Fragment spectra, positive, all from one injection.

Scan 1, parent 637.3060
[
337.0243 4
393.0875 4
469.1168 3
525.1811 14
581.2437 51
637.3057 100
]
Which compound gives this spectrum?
Ion formula probably C33H51O8P2+. Another ion of the same compound would help confirm this. Confidence 0.76. It comes off at 2.7 min.
Peaks:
  637.3057 = C33H51O8P2+ (precursor)
  581.2437 = C29H43O8P2+ (C4H8 lost)
  525.1811 = C25H35O8P2+ (C8H16 lost)
  469.1168 = C21H27O8P2+ (C12H24 lost)
  393.0875 = C15H23O8P2+

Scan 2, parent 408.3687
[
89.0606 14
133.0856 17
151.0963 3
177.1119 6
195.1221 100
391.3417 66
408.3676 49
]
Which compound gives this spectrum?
Tentatively 2-[2-[2-(2-tetradecoxyethoxy)ethoxy]ethoxy]ethanol, CCCCCCCCCCCCCCOCCOCCOCCOCCO or a related isomer (C22H46O5, [M+NH4]+). Confidence 0.51. It comes off at 2.5 min.
Possible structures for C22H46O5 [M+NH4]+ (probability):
  2-[2-[2-(2-tetradecoxyethoxy)ethoxy]ethoxy]ethanol, CCCCCCCCCCCCCCOCCOCCOCCOCCO 0.51
  something else 0.49
Peaks:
  408.3676 = C22H50NO5+ (precursor)
  391.3417 = C22H47O5+ (NH3 lost)
  195.1221 = C8H19O5+

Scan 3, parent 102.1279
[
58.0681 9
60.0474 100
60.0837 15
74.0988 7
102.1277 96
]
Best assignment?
Ion formula probably C6H16N+. It comes off at 2.4 min.

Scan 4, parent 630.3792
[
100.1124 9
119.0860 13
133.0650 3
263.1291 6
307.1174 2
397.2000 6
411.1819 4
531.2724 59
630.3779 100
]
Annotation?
Small ions: 119.0860 C9H11+, 100.1124 C6H14N+. Ranked ion formulas (unconfirmed): C39H52NO6+ 0.35. It comes off at 2.6 min.

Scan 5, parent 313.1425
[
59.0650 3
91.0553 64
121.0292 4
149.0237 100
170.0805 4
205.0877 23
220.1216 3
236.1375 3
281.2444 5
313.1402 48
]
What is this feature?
Tentatively Benzyl butyl phthalate, CCCCOC(=O)c1ccccc1C(=O)OCc1ccccc1 or a related isomer (C19H20O4, [M+H]+). This scan alone may not settle the call. Confidence 0.70. It comes off at 2.5 min.
Possible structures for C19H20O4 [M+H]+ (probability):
  Benzyl butyl phthalate, CCCCOC(=O)c1ccccc1C(=O)OCc1ccccc1 0.70
  something else 0.30
Peaks:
  313.1402 = C19H21O4+ (precursor)
  149.0237 = C8H5O3+ (C11H16O lost)
  121.0292 = C7H5O2+ (C12H16O2 lost)
  91.0553 = C7H7+

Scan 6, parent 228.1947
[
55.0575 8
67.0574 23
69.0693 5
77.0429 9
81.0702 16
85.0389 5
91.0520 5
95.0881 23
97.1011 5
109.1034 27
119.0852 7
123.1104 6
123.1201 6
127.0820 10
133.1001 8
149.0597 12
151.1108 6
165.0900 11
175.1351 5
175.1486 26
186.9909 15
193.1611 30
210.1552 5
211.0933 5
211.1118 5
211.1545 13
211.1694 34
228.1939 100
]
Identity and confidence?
Mass differences fit NH3 to 211.1694. Small ions: 97.1011 C7H13+, 81.0702 C6H9+, 69.0693 C5H9+. It comes off at 2.5 min.

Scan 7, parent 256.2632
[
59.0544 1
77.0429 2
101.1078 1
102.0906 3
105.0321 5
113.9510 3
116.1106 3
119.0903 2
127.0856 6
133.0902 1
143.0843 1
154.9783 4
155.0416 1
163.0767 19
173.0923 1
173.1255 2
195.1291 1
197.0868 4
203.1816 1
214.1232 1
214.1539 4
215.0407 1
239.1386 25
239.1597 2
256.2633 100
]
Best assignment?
Ion formula probably C16H34NO+. It comes off at 2.5 min.

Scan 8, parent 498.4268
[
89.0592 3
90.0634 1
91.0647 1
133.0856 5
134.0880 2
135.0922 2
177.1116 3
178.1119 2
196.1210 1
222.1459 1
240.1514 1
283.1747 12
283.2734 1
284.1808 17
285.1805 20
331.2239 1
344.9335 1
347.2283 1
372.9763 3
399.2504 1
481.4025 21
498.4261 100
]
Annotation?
Ion formula probably C26H58NO7+. What was isolated is the M+2 isotope of that ion. It comes off at 2.5 min.

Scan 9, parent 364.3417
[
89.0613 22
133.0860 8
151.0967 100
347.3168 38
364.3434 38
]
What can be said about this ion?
Likely 2-[2-(2-tetradecoxyethoxy)ethoxy]ethanol, CCCCCCCCCCCCCCOCCOCCOCCO or a close isomer (C20H42O4, [M+NH4]+). Class: Organooxygen compounds. Confidence 0.72. It comes off at 2.7 min.
Possible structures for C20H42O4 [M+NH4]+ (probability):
  2-[2-(2-tetradecoxyethoxy)ethoxy]ethanol, CCCCCCCCCCCCCCOCCOCCOCCO 0.72
  something else 0.28
Peaks:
  364.3434 = C20H46NO4+ (precursor)
  347.3168 = C20H43O4+ (NH3 lost)
  151.0967 = C6H15O4+

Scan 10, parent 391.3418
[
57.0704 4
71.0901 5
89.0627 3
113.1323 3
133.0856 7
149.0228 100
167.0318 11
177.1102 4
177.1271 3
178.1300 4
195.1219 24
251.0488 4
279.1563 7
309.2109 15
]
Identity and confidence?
Ion formula probably C22H47O5+. This scan alone may not settle the call. It comes off at 2.6 min.

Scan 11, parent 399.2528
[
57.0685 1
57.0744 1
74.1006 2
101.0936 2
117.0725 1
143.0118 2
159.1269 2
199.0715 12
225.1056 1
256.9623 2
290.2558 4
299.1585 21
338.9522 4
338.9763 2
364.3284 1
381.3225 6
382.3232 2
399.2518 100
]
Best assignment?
Composition C18H40O7P+; not identified further. This scan alone may not settle the call. It comes off at 2.5 min.

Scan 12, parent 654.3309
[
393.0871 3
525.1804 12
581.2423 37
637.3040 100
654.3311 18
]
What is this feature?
Likely formula C33H50O8P2 ([M+NH4]+, ion C33H54NO8P2+). Confidence 0.78. It comes off at 2.5 min.
Possible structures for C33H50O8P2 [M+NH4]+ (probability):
  CC(C)(C)c1ccc(OP2(=O)OCC3(CO2)COP(=O)(Oc2ccc(C(C)(C)C)cc2C(C)(C)C)OC3)c(C(C)(C)C)c1 0.60
  something else 0.40
Peaks:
  654.3311 = C33H54NO8P2+ (precursor)
  637.3040 = C33H51O8P2+ (NH3 lost)
  581.2423 = C29H43O8P2+ (C4H11N lost)
  525.1804 = C25H35O8P2+ (C8H19N lost)

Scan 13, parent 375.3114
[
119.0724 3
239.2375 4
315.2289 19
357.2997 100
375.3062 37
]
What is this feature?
Mass differences fit H2O to 357.2997. Ranked ion formulas (unconfirmed): C21H43O5+ 0.61; C22H39N4O+ 0.37. Top candidate: [M+H]+ of C21H42O5. If C21H43O5+: main product ions: 357.2997 C21H41O4+, 239.2375 C16H31O+. It comes off at 2.5 min.

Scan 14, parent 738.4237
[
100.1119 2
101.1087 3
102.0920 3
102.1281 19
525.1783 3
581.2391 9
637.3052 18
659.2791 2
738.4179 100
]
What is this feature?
Small ions: 102.1281 C6H16N+, 102.0920 C5H12NO+, 100.1119 C6H14N+. It comes off at 2.6 min.

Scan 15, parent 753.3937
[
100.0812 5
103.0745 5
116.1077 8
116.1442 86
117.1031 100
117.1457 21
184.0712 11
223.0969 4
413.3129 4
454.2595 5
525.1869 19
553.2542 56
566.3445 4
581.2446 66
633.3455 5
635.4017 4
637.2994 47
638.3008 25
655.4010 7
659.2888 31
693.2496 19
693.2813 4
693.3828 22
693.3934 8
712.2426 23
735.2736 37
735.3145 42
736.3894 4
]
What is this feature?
Small ions: 117.1031 C5H13N2O+, 116.1442 C7H18N+, 116.1077 C6H14NO+. It comes off at 2.7 min.

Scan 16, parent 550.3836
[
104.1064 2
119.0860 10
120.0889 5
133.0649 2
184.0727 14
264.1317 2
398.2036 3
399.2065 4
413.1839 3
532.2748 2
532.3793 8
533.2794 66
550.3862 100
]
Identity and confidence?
Composition C28H57NO7P+; not identified further. It comes off at 2.6 min.

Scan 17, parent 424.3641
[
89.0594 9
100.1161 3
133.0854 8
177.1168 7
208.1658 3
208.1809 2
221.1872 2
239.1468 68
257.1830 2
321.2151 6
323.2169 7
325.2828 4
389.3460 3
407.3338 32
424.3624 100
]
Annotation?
Composition C22H50NO6+; not identified further. This scan alone may not settle the call. It comes off at 2.5 min.

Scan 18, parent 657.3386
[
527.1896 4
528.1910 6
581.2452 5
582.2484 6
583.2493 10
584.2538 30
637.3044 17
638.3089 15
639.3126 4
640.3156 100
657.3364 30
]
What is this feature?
Mass differences fit NH3 to 640.3156. It comes off at 2.6 min.

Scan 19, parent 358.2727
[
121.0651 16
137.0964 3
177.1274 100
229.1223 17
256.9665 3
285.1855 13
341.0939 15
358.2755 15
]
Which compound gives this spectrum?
[M+NH4]+ of C23H32O2, probably 2,2`-Methylenebis(6-tert-butyl-p-cresol), Cc1cc(Cc2cc(C)cc(C(C)(C)C)c2O)c(O)c(C(C)(C)C)c1. Class: Benzene and substituted derivatives. Confidence 0.77. It comes off at 2.6 min.
Possible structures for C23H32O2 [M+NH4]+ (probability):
  2,2`-Methylenebis(6-tert-butyl-p-cresol), Cc1cc(Cc2cc(C)cc(C(C)(C)C)c2O)c(O)c(C(C)(C)C)c1 0.77
  something else 0.23
Peaks:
  358.2755 = C23H36NO2+ (precursor)
  285.1855 = C19H25O2+ (C4H11N lost)
  229.1223 = C15H17O2+ (C8H19N lost)
  177.1274 = C12H17O+ (C11H19NO lost)
  121.0651 = C8H9O+

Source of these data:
Source: Homo sapiens
This injection: method: positive mode; material: postmortem serum; clinical group: Sudden Infant Death Syndrome
Data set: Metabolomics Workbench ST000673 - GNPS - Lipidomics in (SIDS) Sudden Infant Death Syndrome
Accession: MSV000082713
